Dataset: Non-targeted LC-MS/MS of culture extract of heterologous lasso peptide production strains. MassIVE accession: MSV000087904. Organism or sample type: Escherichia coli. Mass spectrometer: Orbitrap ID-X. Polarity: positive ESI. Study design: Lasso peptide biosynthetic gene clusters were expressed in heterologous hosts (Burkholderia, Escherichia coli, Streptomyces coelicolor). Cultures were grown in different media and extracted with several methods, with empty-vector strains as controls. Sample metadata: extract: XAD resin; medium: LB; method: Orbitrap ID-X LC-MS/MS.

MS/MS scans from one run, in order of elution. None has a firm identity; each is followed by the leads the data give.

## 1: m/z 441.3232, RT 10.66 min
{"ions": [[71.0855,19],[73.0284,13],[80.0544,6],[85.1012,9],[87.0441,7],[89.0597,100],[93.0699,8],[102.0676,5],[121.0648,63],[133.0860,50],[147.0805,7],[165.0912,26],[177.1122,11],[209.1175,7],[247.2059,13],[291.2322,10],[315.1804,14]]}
[M+H]+ of C25H44O6; a weak lead is CCCCCCCCCc1ccc(OCCOCCOCCOCCOCCO)cc1 or something close to it. Confidence 0.52.
Peak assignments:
- 315.1804 C16H27O6+ (C9H18 lost)
- 291.2322 C19H31O2+ (C6H14O4 lost)
- 247.2059 C17H27O+ (C8H18O5 lost)
- 209.1175 C12H17O3+
- 165.0912 C10H13O2+
- 147.0805 C10H11O+
- 121.0648 C8H9O+
- 93.0699 C7H9+
- 87.0441 C4H7O2+
- 85.1012 C6H13+
- 73.0284 C3H5O2+
- 71.0855 C5H11+
Candidates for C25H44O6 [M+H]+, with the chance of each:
- CCCCCCCCCc1ccc(OCCOCCOCCOCCOCCO)cc1: 28%
- CCCCCCC(C)(C)c1ccc(OCCOCCOCCOCCOCCO)cc1: 14%
- other: 58%

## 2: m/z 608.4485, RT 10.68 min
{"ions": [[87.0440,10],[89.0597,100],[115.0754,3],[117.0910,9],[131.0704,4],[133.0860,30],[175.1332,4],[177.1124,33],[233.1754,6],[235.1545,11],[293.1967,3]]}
Candidate ion formulas, none certain: C30H62N3O9+, score 0.49. Low-mass fragments fit 133.0860 C6H13O3+, 117.0910 C6H13O2+, 89.0597 C4H9O2+, 87.0440 C4H7O2+. Possible markers: 133.0860 (polyethylene glycol unit), 89.0597 (polyethylene glycol unit).

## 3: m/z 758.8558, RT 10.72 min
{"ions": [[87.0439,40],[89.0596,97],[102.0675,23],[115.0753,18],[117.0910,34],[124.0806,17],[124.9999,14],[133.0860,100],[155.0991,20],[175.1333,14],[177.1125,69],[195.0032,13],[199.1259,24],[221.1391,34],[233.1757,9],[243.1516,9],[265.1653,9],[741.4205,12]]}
Low-mass fragments fit 133.0860 C6H13O3+, 117.0910 C6H13O2+, 115.0753 C6H11O2+, 89.0596 C4H9O2+, 87.0439 C4H7O2+. Possible markers: 133.0860 (polyethylene glycol unit), 89.0596 (polyethylene glycol unit).

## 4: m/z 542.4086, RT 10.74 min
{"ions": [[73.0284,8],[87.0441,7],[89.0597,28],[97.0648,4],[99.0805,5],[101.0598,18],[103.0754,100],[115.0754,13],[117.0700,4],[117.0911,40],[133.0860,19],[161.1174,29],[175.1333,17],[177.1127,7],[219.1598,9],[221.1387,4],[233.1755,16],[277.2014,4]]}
Candidate ion formulas, none certain: C30H56NO7+, score 0.30. Low-mass fragments fit 161.1174 C8H17O3+, 133.0860 C6H13O3+, 117.0911 C6H13O2+, 115.0754 C6H11O2+, 103.0754 C5H11O2+, 101.0598 C5H9O2+, 89.0597 C4H9O2+, 87.0441 C4H7O2+, 73.0284 C3H5O2+. Possible markers: 133.0860 (polyethylene glycol unit), 89.0597 (polyethylene glycol unit).

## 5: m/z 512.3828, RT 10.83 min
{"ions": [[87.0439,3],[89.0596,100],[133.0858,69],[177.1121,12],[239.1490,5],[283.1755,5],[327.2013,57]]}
Low-mass fragments fit 133.0858 C6H13O3+, 89.0596 C4H9O2+. Possible markers: 133.0858 (polyethylene glycol unit), 89.0596 (polyethylene glycol unit).

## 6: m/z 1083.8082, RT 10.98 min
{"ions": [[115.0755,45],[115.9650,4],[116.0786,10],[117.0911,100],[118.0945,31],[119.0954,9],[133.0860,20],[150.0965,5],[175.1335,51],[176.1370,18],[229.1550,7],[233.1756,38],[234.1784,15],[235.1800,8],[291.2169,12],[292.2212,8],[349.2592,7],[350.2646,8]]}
Low-mass fragments fit 133.0860 C6H13O3+, 117.0911 C6H13O2+, 115.0755 C6H11O2+. Possible markers: 133.0860 (polyethylene glycol unit).

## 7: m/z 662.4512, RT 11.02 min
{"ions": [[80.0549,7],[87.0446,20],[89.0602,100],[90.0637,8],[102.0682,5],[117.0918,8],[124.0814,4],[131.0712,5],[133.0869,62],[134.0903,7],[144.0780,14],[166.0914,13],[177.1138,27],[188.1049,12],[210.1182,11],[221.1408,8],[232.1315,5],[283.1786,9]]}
Low-mass fragments fit 117.0918 C6H13O2+, 89.0602 C4H9O2+, 87.0446 C4H7O2+. Possible markers: 89.0602 (polyethylene glycol unit).

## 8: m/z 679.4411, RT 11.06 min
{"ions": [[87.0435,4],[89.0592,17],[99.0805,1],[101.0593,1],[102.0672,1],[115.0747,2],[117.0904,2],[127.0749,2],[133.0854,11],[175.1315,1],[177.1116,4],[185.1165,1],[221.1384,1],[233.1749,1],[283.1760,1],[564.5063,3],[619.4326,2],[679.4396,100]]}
Best ion formula, uncertain: C33H68KO11+. Another ion of the same compound would help confirm this. Confidence 0.54.
Peak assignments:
- 679.4396 precursor
- 283.1760 C12H27O7+
- 233.1749 C12H25O4+
- 221.1384 C10H21O5+
- 185.1165 C10H17O3+
- 177.1116 C8H17O4+
- 133.0854 C6H13O3+
- 127.0749 C7H11O2+
- 117.0904 C6H13O2+
- 115.0747 C6H11O2+
- 101.0593 C5H9O2+
- 99.0805 C6H11O+
- 89.0592 C4H9O2+
- 87.0435 C4H7O2+

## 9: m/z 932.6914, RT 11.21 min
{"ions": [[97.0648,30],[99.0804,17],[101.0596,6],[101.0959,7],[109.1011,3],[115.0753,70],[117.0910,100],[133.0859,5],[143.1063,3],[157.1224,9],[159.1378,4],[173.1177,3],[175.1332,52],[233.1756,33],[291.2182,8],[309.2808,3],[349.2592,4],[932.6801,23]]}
Low-mass fragments fit 157.1224 C9H17O2+, 133.0859 C6H13O3+, 117.0910 C6H13O2+, 115.0753 C6H11O2+, 101.0596 C5H9O2+, 99.0804 C6H11O+, 97.0648 C6H9O+.

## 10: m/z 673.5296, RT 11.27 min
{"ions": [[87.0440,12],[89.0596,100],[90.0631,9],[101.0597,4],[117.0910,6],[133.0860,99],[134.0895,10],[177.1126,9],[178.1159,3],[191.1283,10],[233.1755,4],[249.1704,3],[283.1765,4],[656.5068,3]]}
C34H74NO11+; most likely C34H70O11 as [M+NH4]+. No structure assigned. Class: Organooxygen compounds. The selected precursor is its M+1 isotope peak. Confidence 0.84.

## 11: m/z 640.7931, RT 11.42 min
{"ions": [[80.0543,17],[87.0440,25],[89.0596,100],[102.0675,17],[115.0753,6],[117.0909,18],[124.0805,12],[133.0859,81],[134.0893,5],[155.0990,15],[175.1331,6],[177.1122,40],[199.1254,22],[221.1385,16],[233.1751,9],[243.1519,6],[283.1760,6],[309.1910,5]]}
Low-mass fragments fit 133.0859 C6H13O3+, 117.0909 C6H13O2+, 115.0753 C6H11O2+, 89.0596 C4H9O2+, 87.0440 C4H7O2+. Possible markers: 133.0859 (polyethylene glycol unit), 89.0596 (polyethylene glycol unit).

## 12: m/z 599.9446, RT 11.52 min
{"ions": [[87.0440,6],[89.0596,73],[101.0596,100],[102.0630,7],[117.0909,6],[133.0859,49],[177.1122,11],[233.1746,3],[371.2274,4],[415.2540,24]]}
Low-mass fragments fit 133.0859 C6H13O3+, 117.0909 C6H13O2+, 101.0596 C5H9O2+, 89.0596 C4H9O2+, 87.0440 C4H7O2+. Possible markers: 133.0859 (polyethylene glycol unit), 89.0596 (polyethylene glycol unit).

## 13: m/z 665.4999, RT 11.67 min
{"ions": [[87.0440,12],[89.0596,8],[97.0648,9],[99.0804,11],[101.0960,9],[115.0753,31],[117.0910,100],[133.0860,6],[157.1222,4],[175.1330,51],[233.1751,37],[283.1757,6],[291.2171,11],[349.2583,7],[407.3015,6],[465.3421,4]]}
Candidate ion formulas, none certain: C39H69O8+, score 0.84. If right, neutral C39H68O8, [M+H]+. Assuming C39H69O8+: peaks explained: 465.3421 C24H49O8+, 407.3015 C21H43O7+, 349.2583 C18H37O6+, 291.2171 C15H31O5+, 283.1757 C12H27O7+, 233.1751 C12H25O4+, 175.1330 C9H19O3+, 117.0910 C6H13O2+, 115.0753 C6H11O2+, 101.0960 C6H13O+, 99.0804 C6H11O+, 97.0648 C6H9O+, 87.0440 C4H7O2+.

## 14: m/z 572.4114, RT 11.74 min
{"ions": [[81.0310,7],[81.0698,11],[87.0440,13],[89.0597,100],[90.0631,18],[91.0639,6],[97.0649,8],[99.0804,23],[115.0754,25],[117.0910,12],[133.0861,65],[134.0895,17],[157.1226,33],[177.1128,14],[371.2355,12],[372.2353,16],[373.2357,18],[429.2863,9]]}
Low-mass fragments fit 157.1226 C9H17O2+, 133.0861 C6H13O3+, 117.0910 C6H13O2+, 115.0754 C6H11O2+, 99.0804 C6H11O+, 97.0649 C6H9O+, 89.0597 C4H9O2+, 87.0440 C4H7O2+, 81.0698 C6H9+. Possible markers: 133.0861 (polyethylene glycol unit), 89.0597 (polyethylene glycol unit).

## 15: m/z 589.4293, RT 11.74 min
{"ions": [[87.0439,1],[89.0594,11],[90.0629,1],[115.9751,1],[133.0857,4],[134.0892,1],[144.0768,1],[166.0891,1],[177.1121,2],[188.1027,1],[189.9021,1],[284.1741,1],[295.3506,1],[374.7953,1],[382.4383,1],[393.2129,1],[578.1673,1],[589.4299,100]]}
[M+Na]+ of C30H62O9; a weak lead is CCCCCCCCCCCCCCOCCOCCOCCOCCOCCOCCOCCOCCO or something close to it. Class: Organooxygen compounds. Another ion of the same compound would help confirm this. Confidence 0.55.
Peak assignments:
- 589.4299 precursor
- 177.1121 C8H17O4+
- 133.0857 C6H13O3+
- 89.0594 C4H9O2+
- 87.0439 C4H7O2+
